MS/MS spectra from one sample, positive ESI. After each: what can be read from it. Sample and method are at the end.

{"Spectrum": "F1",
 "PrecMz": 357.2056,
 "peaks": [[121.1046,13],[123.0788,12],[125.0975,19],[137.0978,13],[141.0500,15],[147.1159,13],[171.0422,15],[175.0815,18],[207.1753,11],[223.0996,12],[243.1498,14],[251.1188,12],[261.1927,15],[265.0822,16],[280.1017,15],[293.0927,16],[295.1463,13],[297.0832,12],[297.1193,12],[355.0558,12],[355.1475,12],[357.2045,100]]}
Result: Small ions: 137.0978 C9H13O+, 125.0975 C8H13O+. Elutes at 252 s.

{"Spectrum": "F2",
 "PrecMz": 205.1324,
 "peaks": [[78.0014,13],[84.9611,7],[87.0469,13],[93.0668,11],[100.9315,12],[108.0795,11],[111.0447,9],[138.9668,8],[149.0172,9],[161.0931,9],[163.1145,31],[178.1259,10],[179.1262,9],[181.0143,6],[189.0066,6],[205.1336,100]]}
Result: Tentative composition C10H18N2NaO+. This ion alone may not settle the call. Elutes at 255 s.

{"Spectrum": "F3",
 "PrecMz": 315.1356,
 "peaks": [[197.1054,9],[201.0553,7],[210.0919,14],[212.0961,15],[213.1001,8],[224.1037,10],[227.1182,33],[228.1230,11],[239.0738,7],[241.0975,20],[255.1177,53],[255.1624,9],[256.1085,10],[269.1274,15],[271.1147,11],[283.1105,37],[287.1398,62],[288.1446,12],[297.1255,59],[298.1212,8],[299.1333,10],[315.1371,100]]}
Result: C17H19N2O4+; most likely C17H18N2O4 as [M+H]+. No structure assigned. (p = 0.84). Elutes at 254 s.
Candidates for C17H18N2O4 [M+H]+, with the chance of each: C=CC1=C(C)C(=O)NC1=Cc1[nH]c(C=O)c(CCC(=O)O)c1C: 0.08; C=CC1=C(C)C(=Cc2[nH]c(C=O)c(CCC(=O)O)c2C)NC1=O: 0.05; DMCM, CCc1c(C(=O)OC)ncc2[nH]c3cc(OC)c(OC)cc3c12: 0.04; something else: 0.83
Peak assignments: 197.1054: C10H15NO3+•; 201.0553: C12H9O3+; 210.0919: C14H12NO+; 212.0961: C13H12N2O+•; 213.1001: C10H15NO4+•; 227.1182: C14H15N2O+ (C3H4O3 lost); 241.0975: C14H13N2O2+ (C3H6O2 lost); 283.1105: C16H15N2O3+ (CH4O lost); 287.1398: C16H19N2O3+ (CO lost); 297.1255: C17H17N2O3+ (H2O lost); 315.1371: C17H19N2O4+ precursor

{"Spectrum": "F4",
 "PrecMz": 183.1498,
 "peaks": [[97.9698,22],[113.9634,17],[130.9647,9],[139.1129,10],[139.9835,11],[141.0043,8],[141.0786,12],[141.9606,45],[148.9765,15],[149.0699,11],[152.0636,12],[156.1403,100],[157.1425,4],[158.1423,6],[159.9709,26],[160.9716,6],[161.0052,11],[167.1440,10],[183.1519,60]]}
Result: Losses from the precursor: HCN to 156.1403. Small ions: 156.1403 C9H18NO+. Elutes at 255 s.

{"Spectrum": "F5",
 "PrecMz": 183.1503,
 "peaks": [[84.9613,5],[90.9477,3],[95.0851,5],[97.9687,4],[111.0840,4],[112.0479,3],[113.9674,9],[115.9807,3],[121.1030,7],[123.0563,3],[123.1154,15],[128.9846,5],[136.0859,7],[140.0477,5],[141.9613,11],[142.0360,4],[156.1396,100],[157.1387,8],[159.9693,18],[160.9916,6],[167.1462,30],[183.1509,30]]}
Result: C10H19N2O+; most likely C10H18N2O as [M+H]+. No structure assigned. This scan alone may not settle the call. (p = 0.86). Elutes at 251 s.
Peak assignments: 95.0851: C7H11+ (C3H8N2O lost); 121.1030: C9H13+ (CH6N2O lost); 156.1396: C9H18NO+ (HCN lost); 183.1509: C10H19N2O+ precursor

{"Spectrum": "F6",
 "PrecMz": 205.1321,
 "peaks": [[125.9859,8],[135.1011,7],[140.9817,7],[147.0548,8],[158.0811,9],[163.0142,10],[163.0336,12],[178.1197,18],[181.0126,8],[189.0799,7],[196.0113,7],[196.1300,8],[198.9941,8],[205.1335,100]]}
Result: The ion is C10H18N2NaO+. This ion alone may not settle the call. Elutes at 257 s.

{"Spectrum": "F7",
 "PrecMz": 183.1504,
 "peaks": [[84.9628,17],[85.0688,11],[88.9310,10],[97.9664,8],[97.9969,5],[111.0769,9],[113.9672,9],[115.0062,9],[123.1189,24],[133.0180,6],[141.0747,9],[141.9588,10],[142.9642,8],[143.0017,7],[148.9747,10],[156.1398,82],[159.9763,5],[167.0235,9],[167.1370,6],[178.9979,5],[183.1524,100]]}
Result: Losses from the precursor: HCN to 156.1398. Small ions: 156.1398 C9H18NO+. Elutes at 253 s.

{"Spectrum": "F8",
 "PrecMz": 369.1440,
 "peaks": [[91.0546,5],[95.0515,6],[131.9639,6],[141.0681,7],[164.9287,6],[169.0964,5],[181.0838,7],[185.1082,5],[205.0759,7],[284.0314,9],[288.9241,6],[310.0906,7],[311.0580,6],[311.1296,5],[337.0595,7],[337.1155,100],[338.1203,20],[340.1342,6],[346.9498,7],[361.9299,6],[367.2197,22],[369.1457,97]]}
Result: C18H22N2NaO5+; most likely C18H22N2O5 as [M+Na]+. No structure assigned. This ion alone may not settle the call. (p = 0.74). Elutes at 254 s.
Peak assignments: 91.0546: C7H7+; 169.0964: C6H14N2NaO2+; 185.1082: C12H13N2+; 205.0759: C12H10N2Na+; 337.1155: C17H18N2NaO4+ (CH4O lost); 369.1457: C18H22N2NaO5+ precursor

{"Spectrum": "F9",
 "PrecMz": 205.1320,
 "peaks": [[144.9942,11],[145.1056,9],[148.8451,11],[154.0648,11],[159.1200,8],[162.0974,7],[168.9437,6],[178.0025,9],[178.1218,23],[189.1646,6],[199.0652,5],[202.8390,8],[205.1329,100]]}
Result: The ion is C10H18N2NaO+. This ion alone may not settle the call. Elutes at 254 s.

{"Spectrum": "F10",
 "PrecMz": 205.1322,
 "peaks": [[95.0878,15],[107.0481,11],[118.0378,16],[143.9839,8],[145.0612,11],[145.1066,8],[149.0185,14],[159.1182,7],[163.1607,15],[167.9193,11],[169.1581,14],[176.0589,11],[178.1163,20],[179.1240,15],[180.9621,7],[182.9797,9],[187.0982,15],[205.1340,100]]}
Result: Tentative composition C10H18N2NaO+. This ion alone may not settle the call. Elutes at 256 s.

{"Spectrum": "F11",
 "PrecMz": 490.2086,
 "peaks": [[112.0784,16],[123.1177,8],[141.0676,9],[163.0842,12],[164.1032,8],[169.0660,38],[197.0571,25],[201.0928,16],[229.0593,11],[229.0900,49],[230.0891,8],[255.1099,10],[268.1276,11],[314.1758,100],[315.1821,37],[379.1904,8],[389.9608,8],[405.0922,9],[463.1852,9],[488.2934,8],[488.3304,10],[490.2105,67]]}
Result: Tentative composition C25H32NO9+. This scan alone may not settle the call. (p = 0.83). Elutes at 252 s.
Peak assignments: 123.1177: C9H15+; 169.0660: C12H9O+; 201.0928: C13H13O2+; 229.0593: C9H11NO6+•; 229.0900: C17H11N+•; 230.0891: C6H16NO8+; 255.1099: C9H19O8+; 268.1276: C21H16+•; 314.1758: C19H24NO3+; 379.1904: C24H27O4+; 490.2105: C25H32NO9+ precursor

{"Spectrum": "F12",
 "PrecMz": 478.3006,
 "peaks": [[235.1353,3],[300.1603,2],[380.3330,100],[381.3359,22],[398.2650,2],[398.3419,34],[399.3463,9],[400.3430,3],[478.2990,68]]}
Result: Tentative composition C27H44NO4S+. Class: Steroids and steroid derivatives. (p = 0.63). Elutes at 255 s.
Peak assignments: 380.3330: C27H42N+ (H2O4S lost); 398.3419: C27H44NO+ (SO3 lost); 478.2990: C27H44NO4S+ precursor

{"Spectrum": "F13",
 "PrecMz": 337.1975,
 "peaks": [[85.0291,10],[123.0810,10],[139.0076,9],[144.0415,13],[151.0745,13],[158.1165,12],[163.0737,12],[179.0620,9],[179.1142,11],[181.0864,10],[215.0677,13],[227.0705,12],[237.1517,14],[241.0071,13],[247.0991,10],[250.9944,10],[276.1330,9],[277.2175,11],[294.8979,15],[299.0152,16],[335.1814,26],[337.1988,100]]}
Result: Small ions: 85.0291 C4H5O2+. Elutes at 258 s.

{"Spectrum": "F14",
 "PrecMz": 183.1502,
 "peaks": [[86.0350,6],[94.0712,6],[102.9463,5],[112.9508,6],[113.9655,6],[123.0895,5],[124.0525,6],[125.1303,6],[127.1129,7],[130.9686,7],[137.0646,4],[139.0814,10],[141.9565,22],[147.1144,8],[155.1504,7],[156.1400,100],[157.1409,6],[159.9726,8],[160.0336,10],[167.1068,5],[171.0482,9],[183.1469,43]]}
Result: C10H19N2O+; most likely C10H18N2O as [M+H]+. No structure assigned. This scan alone may not settle the call. (p = 0.91). Elutes at 254 s.
Peak assignments: 127.1129: C8H15O+ (C2H4N2 lost); 156.1400: C9H18NO+ (HCN lost)

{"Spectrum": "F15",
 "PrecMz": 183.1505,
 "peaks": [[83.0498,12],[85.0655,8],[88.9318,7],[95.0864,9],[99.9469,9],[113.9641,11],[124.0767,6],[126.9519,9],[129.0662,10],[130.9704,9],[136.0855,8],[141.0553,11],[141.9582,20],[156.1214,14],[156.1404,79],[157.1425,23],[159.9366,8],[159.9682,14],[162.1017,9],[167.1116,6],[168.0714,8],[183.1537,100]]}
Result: Losses from the precursor: HCN to 156.1404. Small ions: 95.0864 C7H11+. Elutes at 257 s.

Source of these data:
Organism or sample type: Homo sapiens
Instrument: maXis 4G
Preparation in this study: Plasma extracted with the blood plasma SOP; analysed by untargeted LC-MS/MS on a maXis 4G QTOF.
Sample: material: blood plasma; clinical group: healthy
Study: Nobel twin study blood plasma
